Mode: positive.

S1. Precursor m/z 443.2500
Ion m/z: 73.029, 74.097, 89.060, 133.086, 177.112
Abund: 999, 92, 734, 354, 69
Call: Likely formula C19H38O11 ([M+H]+, ion C19H39O11+). It comes off at 0.2 min.
Peak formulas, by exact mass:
177.112 = C8H17O4+
133.086 = C6H13O3+
89.060 = C4H9O2+
73.029 = C3H5O2+
Possible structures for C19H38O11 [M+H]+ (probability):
O=COCCOCCOCCOCCOCCOCCOCCOCCOCCO (in silico) (0.17)
O=C(O)CCOCCOCCOCCOCCOCCOCCOCCOCCO (0.05)
none of these (0.78)

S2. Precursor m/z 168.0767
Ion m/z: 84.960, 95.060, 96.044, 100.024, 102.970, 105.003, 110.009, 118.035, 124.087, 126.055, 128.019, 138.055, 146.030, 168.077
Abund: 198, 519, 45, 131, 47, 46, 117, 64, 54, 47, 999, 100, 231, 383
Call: Composition C7H10N3O2+; not identified further. Some main peaks are unassigned, so the spectrum may be mixed. It comes off at 0.2 min.

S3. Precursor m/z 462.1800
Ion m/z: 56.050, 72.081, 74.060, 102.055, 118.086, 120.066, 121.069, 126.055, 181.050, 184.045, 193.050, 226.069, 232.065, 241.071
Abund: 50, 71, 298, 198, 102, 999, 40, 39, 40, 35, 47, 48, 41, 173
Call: Candidate ion formulas, none certain: C20H32NO9S+ 0.32; C16H32NO14+ 0.23. Low-mass fragments fit 120.066 C4H10NO3+, 118.086 C5H12NO2+, 102.055 C4H8NO2+, 74.060 C3H8NO+, 72.081 C4H10N+. It comes off at 0.3 min.

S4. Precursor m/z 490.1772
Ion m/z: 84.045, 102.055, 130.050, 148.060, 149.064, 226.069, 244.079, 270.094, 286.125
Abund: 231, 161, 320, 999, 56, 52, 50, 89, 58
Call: Reads as magnesium adduct ion (MgC17H30N4O11+). It comes off at 0.3 min.

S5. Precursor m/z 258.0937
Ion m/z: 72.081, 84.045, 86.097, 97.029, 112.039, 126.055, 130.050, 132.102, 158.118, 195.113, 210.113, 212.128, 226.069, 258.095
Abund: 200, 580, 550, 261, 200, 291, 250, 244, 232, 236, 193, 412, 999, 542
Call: Neutral losses: CH4O to 226.069. Low-mass fragments fit 130.050 C5H8NO3+, 86.097 C5H12N+, 84.045 C4H6NO+, 72.081 C4H10N+. Possible markers: 86.097 (leucine or isoleucine immonium), 84.045 (glutamate or glutamine fragment). It comes off at 0.4 min.

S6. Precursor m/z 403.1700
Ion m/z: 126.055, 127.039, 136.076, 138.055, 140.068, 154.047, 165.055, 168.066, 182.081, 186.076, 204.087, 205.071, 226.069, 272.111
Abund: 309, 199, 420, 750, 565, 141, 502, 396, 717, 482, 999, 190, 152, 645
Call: Candidate ion formulas, none certain: C17H27N2O9+ 0.23. It comes off at 0.4 min.

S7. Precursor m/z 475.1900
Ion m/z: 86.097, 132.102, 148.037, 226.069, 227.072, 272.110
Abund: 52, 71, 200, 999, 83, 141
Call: Candidate ion formulas, none certain: C24H31N2O6S+ 0.14. Neutral losses: C8H13NO5 to 272.110. Low-mass fragments fit 86.097 C5H12N+. It comes off at 0.4 min.

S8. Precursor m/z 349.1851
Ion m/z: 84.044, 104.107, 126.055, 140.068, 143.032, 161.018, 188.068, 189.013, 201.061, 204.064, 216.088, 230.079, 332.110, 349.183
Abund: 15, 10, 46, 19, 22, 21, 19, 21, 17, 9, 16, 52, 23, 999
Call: Composition C14H30NaO8+; not identified further. This ion alone may not settle the call. It comes off at 0.5 min.

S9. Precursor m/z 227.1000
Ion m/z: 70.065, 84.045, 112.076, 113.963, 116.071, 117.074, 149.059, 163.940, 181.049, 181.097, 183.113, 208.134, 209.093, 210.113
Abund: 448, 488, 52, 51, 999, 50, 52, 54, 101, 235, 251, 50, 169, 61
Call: Low-mass fragments fit 116.071 C5H10NO2+, 84.045 C4H6NO+, 70.065 C4H8N+. Possible markers: 84.045 (glutamate or glutamine fragment), 70.065 (proline immonium). It comes off at 0.6 min.

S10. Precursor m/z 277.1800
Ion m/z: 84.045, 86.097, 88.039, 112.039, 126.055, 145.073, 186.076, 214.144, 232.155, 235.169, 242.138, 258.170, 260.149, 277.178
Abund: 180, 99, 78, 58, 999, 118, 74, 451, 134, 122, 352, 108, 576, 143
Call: Neutral losses: C2H2O to 235.169. Low-mass fragments fit 86.097 C5H12N+, 84.045 C4H6NO+. Possible markers: 84.045 (glutamate or glutamine fragment). It comes off at 0.8 min.

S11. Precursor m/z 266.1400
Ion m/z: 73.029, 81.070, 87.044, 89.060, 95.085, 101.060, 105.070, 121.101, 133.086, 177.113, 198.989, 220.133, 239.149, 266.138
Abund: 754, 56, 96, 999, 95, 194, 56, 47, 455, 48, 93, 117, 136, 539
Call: Best ion formula, uncertain: C14H20NO4+. It comes off at 0.8 min.
Peak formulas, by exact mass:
266.138 = C14H20NO4+ precursor
220.133 = C13H18NO2+
121.101 = C9H13+
105.070 = C8H9+
101.060 = C5H9O2+
95.085 = C7H11+
87.044 = C4H7O2+
81.070 = C6H9+
73.029 = C3H5O2+

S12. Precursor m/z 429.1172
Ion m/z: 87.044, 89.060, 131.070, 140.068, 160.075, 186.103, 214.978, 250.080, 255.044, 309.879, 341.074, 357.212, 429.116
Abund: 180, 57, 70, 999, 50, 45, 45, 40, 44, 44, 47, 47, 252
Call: Best ion formula, uncertain: C17H26KO10+. This ion alone may not settle the call. Some main peaks are unassigned, so the spectrum may be mixed. It comes off at 0.9 min.

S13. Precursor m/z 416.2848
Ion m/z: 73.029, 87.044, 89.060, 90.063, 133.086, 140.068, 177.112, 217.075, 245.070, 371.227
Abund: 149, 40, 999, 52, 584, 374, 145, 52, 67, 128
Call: Likely formula C18H38O9 ([M+NH4]+, ion C18H42NO9+). Class: Organooxygen compounds. It comes off at 1.1 min.
Peak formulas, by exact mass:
371.227 = C16H35O9+
177.112 = C8H17O4+
133.086 = C6H13O3+
89.060 = C4H9O2+
87.044 = C4H7O2+
73.029 = C3H5O2+
Possible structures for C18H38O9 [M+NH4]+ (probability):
3,6,9,12,15,18,21,24-octaoxahexacosan-1-ol, CCOCCOCCOCCOCCOCCOCCOCCOCCO (0.41)
none of these (0.59)

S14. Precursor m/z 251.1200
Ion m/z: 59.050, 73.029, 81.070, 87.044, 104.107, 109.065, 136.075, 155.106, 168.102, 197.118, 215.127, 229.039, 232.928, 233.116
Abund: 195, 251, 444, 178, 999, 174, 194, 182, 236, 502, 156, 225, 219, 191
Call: Low-mass fragments fit 81.070 C6H9+, 59.050 C3H7O+. It comes off at 1.2 min.

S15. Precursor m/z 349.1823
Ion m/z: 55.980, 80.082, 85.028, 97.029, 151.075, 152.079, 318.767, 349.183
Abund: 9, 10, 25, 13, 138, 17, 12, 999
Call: Likely heptaethylene glycol, OCCOCCOCCOCCOCCOCCOCCO (C14H30O8, [M+Na]+). Class: Organooxygen compounds. This ion alone may not settle the call. It comes off at 1.2 min.
Peak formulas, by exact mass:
349.183 = C14H30NaO8+ precursor
151.075 = C9H11O2+
97.029 = C5H5O2+
85.028 = C4H5O2+

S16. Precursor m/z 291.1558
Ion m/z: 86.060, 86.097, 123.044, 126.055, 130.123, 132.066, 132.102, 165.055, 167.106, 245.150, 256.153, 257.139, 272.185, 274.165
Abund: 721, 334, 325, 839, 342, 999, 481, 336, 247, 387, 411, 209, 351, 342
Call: Candidate ion formulas, none certain: C12H23N2O6+ 0.65. The first would be C12H22N2O6 as [M+H]+. Under C12H23N2O6+: peaks explained: 245.150 C11H21N2O4+, 167.106 C10H15O2+, 165.055 C9H9O3+, 132.102 C6H14NO2+, 132.066 C5H10NO3+, 130.123 C7H16NO+, 126.055 C6H8NO2+, 123.044 C7H7O2+, 86.097 C5H12N+, 86.060 C4H8NO+. Neutral losses: CH2O2 to 245.150. It comes off at 1.3 min.

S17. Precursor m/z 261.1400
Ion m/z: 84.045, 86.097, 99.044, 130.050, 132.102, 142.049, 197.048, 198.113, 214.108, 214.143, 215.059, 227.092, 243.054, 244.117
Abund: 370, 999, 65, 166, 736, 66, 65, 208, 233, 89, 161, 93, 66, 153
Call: Low-mass fragments fit 86.097 C5H12N+, 84.045 C4H6NO+. Possible markers: 86.097 (leucine or isoleucine immonium), 84.045 (glutamate or glutamine fragment). It comes off at 1.3 min.

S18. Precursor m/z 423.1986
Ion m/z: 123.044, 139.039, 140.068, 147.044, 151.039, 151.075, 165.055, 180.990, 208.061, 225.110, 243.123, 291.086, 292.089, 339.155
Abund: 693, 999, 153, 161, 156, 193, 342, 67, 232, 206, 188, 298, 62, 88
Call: Composition C20H32NaO8+; not identified further. A better scan would help confirm this. It comes off at 1.4 min.
Peak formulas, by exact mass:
291.086 = C13H16NaO6+
243.123 = C12H19O5+
225.110 = C10H18NaO4+
165.055 = C9H9O3+
151.075 = C9H11O2+
151.039 = C8H7O3+
147.044 = C9H7O2+
139.039 = C7H7O3+
123.044 = C7H7O2+

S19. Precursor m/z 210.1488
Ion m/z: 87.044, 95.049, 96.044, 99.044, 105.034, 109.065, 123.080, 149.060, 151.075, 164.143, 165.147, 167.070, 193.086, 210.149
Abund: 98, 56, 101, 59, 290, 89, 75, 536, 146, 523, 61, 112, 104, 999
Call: Likely formula C12H19NO2 ([M+H]+, ion C12H20NO2+). It comes off at 1.5 min.
Peak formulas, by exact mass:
210.149 = C12H20NO2+ precursor
164.143 = C11H18N+
151.075 = C9H11O2+
123.080 = C8H11O+
109.065 = C7H9O+
105.034 = C7H5O+
99.044 = C5H7O2+
96.044 = C5H6NO+
95.049 = C6H7O+
87.044 = C4H7O2+

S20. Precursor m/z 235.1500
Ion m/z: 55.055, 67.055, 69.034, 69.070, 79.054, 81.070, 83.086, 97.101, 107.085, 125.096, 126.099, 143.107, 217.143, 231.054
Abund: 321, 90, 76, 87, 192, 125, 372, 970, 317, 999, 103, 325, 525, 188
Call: Low-mass fragments fit 107.085 C8H11+, 97.101 C7H13+, 83.086 C6H11+, 81.070 C6H9+, 79.054 C6H7+, 69.070 C5H9+, 67.055 C5H7+. It comes off at 2.0 min.

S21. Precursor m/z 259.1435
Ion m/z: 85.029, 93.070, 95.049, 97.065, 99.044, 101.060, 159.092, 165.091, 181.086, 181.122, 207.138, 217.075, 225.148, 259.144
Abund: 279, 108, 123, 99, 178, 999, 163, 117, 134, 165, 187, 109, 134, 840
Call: Candidate ion formulas, none certain: C15H19N2O2+ 0.45. Low-mass fragments fit 93.070 C7H9+, 85.029 C4H5O2+. It comes off at 2.1 min.

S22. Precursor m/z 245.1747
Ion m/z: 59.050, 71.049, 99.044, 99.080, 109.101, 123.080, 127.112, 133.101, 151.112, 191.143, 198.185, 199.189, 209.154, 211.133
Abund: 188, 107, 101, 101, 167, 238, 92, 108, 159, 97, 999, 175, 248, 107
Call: Likely formula C13H24O4 ([M+H]+, ion C13H25O4+). It comes off at 2.1 min.
Peak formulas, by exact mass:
211.133 = C12H19O3+
209.154 = C13H21O2+
191.143 = C13H19O+
151.112 = C10H15O+
133.101 = C10H13+
127.112 = C8H15O+
123.080 = C8H11O+
109.101 = C8H13+
99.080 = C6H11O+
99.044 = C5H7O2+
71.049 = C4H7O+
59.050 = C3H7O+

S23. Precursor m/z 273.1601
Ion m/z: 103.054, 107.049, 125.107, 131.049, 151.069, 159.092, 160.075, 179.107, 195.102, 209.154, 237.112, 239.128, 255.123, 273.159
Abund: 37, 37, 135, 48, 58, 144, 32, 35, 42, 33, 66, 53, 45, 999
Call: Low-mass fragments fit 125.107 C7H13N2+, 103.054 C8H7+. It comes off at 2.2 min.

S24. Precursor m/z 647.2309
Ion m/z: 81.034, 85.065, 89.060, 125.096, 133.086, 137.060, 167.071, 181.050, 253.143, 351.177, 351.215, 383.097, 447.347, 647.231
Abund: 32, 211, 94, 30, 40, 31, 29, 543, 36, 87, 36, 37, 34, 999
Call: Best ion formula, uncertain: C30H40NaO14+. It comes off at 2.4 min.
Peak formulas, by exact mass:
647.231 = C30H40NaO14+ precursor
351.177 = C17H28NaO6+
253.143 = C14H21O4+
181.050 = C9H9O4+
167.071 = C9H11O3+
137.060 = C8H9O2+
133.086 = C6H13O3+
125.096 = C8H13O+
89.060 = C4H9O2+
85.065 = C5H9O+
81.034 = C5H5O+

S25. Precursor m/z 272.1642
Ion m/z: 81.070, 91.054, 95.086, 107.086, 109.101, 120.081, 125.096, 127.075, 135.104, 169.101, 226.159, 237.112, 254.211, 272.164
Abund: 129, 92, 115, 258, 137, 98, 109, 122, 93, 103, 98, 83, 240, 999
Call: Likely formula C17H21NO2 ([M+H]+, ion C17H22NO2+). It comes off at 2.5 min.
Peak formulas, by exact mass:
272.164 = C17H22NO2+ precursor
226.159 = C16H20N+
169.101 = C13H13+
135.104 = C9H13N+•
127.075 = C7H11O2+
125.096 = C8H13O+
120.081 = C8H10N+
109.101 = C8H13+
107.086 = C8H11+
95.086 = C7H11+
91.054 = C7H7+
81.070 = C6H9+
Possible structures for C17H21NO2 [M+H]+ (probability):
CC12CCC(C(=CN(O)c3ccccc3)C1=O)C2(C)C (0.19)
none of these (0.81)

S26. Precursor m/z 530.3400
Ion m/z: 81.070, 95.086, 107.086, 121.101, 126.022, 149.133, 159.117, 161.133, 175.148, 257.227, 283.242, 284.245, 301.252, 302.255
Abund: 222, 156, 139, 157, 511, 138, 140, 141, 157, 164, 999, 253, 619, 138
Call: Low-mass fragments fit 161.133 C12H17+, 159.117 C12H15+, 149.133 C11H17+, 121.101 C9H13+, 107.086 C8H11+, 95.086 C7H11+, 81.070 C6H9+. It comes off at 2.6 min.

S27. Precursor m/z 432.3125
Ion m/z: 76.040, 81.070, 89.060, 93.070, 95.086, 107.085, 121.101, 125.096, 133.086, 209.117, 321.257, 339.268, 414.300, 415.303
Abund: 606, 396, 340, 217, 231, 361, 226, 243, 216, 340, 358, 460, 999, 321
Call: [M+H-H2O]+ of C26H43NO5; probably Glycoursodeoxycholic acid, CC(CCC(=O)NCC(=O)O)C1CCC2C3C(O)CC4CC(O)CCC4(C)C3CCC12C or a near isomer. Class: Steroids and steroid derivatives. It comes off at 3.0 min.
Peak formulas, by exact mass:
414.300 = C26H40NO3+
339.268 = C24H35O+
321.257 = C24H33+
209.117 = C12H17O3+
125.096 = C8H13O+
121.101 = C9H13+
107.085 = C8H11+
95.086 = C7H11+
93.070 = C7H9+
81.070 = C6H9+
76.040 = C2H6NO2+

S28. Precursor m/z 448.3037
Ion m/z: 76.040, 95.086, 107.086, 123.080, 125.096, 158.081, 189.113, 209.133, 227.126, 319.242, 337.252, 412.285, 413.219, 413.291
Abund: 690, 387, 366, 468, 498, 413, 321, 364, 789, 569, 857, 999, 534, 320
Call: [M+H-H2O]+ of C26H43NO6; a weak lead is glycocholic acid, CC(CCC(=O)NCC(=O)O)C1CCC2C3C(O)CC4CC(O)CCC4(C)C3CC(O)C12C or something close to it. Class: Steroids and steroid derivatives. It comes off at 3.0 min.
Peak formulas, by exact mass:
412.285 = C26H38NO3+
337.252 = C24H33O+
319.242 = C24H31+
227.126 = C12H19O4+
209.133 = C16H17+
189.113 = C9H17O4+
158.081 = C7H12NO3+
125.096 = C8H13O+
123.080 = C8H11O+
107.086 = C8H11+
95.086 = C7H11+
76.040 = C2H6NO2+
Possible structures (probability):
glycocholic acid, CC(CCC(=O)NCC(=O)O)C1CCC2C3C(O)CC4CC(O)CCC4(C)C3CC(O)C12C as [M+H-H2O]+ (0.17)
CC(CCC(=O)NCC(=O)O)C1CCC2C3C(O)C=C4CC(O)CCC4(C)C3CCC12C as [M+H]+ (0.03)
none of these (0.80)

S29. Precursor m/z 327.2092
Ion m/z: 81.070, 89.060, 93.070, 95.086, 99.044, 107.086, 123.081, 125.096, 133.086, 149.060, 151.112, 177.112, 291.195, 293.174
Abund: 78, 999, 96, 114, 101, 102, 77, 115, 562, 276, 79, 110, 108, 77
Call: Low-mass fragments fit 107.086 C8H11+, 95.086 C7H11+, 93.070 C7H9+, 89.060 C4H9O2+, 81.070 C6H9+. Possible markers: 89.060 (polyethylene glycol unit). It comes off at 3.0 min.

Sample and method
Organism or sample type: Homo sapiens
Instrument: Q Exactive
Time: day 2
Method: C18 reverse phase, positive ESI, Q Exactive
Extract: ethanol-water (9:1)
Keywords: SEED, untargeted metabolomics, fecal
